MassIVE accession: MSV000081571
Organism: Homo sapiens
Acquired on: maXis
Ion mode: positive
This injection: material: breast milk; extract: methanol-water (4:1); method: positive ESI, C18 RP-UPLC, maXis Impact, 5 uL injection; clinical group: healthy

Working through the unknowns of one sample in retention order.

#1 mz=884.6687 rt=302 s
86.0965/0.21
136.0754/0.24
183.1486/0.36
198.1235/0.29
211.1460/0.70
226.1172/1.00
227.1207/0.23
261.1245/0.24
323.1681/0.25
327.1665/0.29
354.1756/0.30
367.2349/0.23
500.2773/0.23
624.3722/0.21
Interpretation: Small ions: 136.0754 C8H10NO+, 86.0965 C5H12N+. Commonly read as 136.0754 (tyrosine immonium), 86.0965 (leucine or isoleucine immonium), though other structures fit.

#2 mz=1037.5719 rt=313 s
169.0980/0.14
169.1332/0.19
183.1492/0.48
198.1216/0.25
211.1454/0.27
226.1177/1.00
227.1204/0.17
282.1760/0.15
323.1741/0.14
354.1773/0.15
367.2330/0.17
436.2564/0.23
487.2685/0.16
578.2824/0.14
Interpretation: Small ions: 169.1332 C9H17N2O+.

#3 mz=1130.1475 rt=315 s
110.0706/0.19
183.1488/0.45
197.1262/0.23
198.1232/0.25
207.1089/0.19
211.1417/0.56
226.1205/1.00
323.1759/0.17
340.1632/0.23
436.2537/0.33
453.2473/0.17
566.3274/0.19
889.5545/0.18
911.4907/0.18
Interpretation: Small ions: 110.0706 C5H8N3+. Commonly read as 110.0706 (histidine immonium), though other structures fit.

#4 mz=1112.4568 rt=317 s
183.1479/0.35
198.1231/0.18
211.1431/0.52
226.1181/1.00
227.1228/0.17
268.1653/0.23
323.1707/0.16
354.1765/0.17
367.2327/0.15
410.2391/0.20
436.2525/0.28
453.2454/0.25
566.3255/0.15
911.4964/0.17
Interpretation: Unassigned.

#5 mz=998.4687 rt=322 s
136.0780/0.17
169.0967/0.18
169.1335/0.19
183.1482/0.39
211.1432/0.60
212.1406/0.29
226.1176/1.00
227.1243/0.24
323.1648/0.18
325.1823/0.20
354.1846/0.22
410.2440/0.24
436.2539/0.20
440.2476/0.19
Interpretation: Small ions: 169.1335 C9H17N2O+.

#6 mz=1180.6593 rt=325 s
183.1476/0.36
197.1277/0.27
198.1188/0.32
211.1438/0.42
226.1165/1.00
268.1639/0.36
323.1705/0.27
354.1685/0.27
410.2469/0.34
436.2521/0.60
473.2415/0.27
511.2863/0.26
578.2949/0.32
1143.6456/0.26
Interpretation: Not annotated.

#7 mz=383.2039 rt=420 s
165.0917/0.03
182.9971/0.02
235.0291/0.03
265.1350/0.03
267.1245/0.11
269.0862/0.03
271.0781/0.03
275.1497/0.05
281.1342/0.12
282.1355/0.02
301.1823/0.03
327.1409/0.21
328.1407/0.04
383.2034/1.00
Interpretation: [M+Na]+ of C18H32O7; best candidate, uncertain: Tributyl citrate, CCCCOC(=O)CC(O)(CC(=O)OCCCC)C(=O)OCCCC.

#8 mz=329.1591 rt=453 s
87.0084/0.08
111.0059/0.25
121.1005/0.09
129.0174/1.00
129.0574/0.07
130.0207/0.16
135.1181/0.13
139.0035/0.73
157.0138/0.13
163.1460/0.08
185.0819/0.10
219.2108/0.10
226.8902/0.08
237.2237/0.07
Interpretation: Likely formula C16H24O7 ([M+H]+, ion C16H25O7+).

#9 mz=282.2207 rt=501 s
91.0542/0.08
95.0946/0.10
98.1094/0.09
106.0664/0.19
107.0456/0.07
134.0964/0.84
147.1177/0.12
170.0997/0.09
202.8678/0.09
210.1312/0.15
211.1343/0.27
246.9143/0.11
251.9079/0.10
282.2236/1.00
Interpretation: Small ions: 134.0964 C9H12N+, 91.0542 C7H7+. Tentative formulas, best first: C20H28N+, score 0.34.
